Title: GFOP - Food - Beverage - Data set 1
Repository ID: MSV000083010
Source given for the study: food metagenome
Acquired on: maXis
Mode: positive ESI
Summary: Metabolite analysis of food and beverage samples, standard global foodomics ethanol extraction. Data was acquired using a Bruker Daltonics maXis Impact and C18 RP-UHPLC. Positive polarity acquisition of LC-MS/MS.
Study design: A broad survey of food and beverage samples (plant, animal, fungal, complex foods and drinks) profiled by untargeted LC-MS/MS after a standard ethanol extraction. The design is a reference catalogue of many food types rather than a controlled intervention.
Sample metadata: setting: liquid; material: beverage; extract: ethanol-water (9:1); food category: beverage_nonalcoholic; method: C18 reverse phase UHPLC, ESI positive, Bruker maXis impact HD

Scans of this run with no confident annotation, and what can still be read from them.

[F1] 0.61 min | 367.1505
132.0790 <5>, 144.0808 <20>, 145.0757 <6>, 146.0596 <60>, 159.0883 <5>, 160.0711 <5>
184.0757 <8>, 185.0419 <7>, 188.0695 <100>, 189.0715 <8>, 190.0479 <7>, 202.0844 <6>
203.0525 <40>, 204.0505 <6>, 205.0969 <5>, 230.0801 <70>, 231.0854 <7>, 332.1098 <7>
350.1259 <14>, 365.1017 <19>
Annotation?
[M+H]+ of C17H22N2O7; a weak lead is 1-beta-D-Glucopyranosyl-L-tryptophan, NC(Cc1cn(C2OC(CO)C(O)C(O)C2O)c2ccccc12)C(=O)O or something close to it.
Peaks:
  m/z 144.0808 C10H10N+
  m/z 145.0757 C9H9N2+
  m/z 146.0596 C9H8NO+
  m/z 184.0757 C12H10NO+
  m/z 188.0695 C11H10NO2+
  m/z 202.0844 C12H12NO2+
  m/z 204.0505 C7H10NO6+
  m/z 205.0969 C11H13N2O2+
  m/z 230.0801 C13H12NO3+
  m/z 332.1098 C17H18NO6+
Candidates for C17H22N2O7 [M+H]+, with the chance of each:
  Tryptophan 2-C-mannoside, NC(Cc1c(C2OC(CO)C(O)C(O)C2O)[nH]c2ccccc12)C(=O)O (0.29)
  1-beta-D-Glucopyranosyl-L-tryptophan, NC(Cc1cn(C2OC(CO)C(O)C(O)C2O)c2ccccc12)C(=O)O (0.09)
  NC(Cc1c[nH]c2ccccc12)C(=O)OC1C(O)OC(CO)C(O)C1O (0.04)
  none of these (0.58)

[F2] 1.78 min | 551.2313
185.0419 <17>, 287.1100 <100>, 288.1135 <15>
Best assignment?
Tentative composition C22H40NaO14+.
Peaks:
  m/z 185.0419 C6H10NaO5+

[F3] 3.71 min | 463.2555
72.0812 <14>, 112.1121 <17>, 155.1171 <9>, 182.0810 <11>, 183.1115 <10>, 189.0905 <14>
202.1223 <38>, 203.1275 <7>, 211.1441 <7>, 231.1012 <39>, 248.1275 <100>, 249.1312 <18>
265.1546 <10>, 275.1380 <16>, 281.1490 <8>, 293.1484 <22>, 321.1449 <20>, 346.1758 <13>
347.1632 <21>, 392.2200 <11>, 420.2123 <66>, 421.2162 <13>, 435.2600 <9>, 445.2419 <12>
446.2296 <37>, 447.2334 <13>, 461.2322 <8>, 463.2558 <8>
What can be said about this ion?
C23H35N4O6+; most likely C23H34N4O6 as [M+H]+. No structure assigned.
Peaks:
  m/z 72.0812 C4H10N+
  m/z 112.1121 C7H14N+
  m/z 155.1171 C8H15N2O+
  m/z 182.0810 C9H12NO3+
  m/z 183.1115 C9H15N2O2+
  m/z 189.0905 C12H13O2+
  m/z 202.1223 C13H16NO+
  m/z 211.1441 C11H19N2O2+
  m/z 231.1012 C14H15O3+
  m/z 248.1275 C14H18NO3+
  m/z 265.1546 C14H21N2O3+
  m/z 275.1380 C15H19N2O3+
  m/z 281.1490 C14H21N2O4+
  m/z 293.1484 C15H21N2O4+
  m/z 321.1449 C16H21N2O5+
  m/z 346.1758 C18H24N3O4+
  m/z 347.1632 C21H21N3O2+•
  m/z 420.2123 C21H30N3O6+
  m/z 435.2600 C22H35N4O5+
  m/z 445.2419 C23H33N4O5+
  m/z 446.2296 C23H32N3O6+
  m/z 463.2558 C23H35N4O6+ precursor

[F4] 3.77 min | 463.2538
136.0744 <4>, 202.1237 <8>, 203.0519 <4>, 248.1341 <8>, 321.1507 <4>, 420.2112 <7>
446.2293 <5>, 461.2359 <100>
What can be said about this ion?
The ion is C23H35N4O6+. This scan alone may not settle the call.

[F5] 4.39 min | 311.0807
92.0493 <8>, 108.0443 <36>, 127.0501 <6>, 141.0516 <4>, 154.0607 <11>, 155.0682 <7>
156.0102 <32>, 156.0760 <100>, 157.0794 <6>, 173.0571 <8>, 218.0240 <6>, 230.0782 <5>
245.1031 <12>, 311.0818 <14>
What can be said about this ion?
Likely Sulfadimethoxine, COc1cc(NS(=O)(=O)c2ccc(N)cc2)nc(OC)n1 (C12H14N4O4S, [M+H]+). Class: Benzene and substituted derivatives.
Peaks:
  m/z 92.0493 C6H6N+
  m/z 108.0443 C6H6NO+
  m/z 127.0501 C5H7N2O2+
  m/z 154.0607 C6H8N3O2+
  m/z 156.0102 C6H6NO2S+
  m/z 156.0760 C6H10N3O2+
  m/z 245.1031 C12H13N4O2+
  m/z 311.0818 C12H15N4O4S+ precursor
Candidates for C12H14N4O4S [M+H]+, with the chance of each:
  Sulfadimethoxine, COc1cc(NS(=O)(=O)c2ccc(N)cc2)nc(OC)n1 (0.79)
  sulphamoprine, COc1cc(OC)nc(NS(=O)(=O)c2ccc(N)cc2)n1 (0.09)
  Sulfadoxine, COc1ncnc(NS(=O)(=O)c2ccc(N)cc2)c1OC (0.05)
  none of these (0.07)

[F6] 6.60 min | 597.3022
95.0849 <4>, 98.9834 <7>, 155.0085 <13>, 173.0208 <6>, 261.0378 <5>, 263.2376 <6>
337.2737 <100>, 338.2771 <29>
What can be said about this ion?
A weak lead: LPI 18:2, C27H49O12P, [M+H]+.
Peaks:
  m/z 95.0849 C7H11+
  m/z 98.9834 H4O4P+
  m/z 173.0208 C3H10O6P+
  m/z 263.2376 C18H31O+
  m/z 337.2737 C21H37O3+

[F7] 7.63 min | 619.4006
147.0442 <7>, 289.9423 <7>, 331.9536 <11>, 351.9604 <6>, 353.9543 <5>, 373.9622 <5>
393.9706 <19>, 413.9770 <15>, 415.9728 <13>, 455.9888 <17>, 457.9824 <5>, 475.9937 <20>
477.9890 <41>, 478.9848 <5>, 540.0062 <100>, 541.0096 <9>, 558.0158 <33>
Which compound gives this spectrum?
Tentative composition C30H60NaO11+. Much of the strong signal is not assigned to this ion.

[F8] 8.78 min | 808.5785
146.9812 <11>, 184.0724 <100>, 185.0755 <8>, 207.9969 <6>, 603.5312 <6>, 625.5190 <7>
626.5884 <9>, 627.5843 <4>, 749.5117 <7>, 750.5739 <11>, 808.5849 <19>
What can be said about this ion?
A weak lead: PC 38:6, C46H80NO8P, [M+H]+. The selected precursor is its M+2 isotope peak.
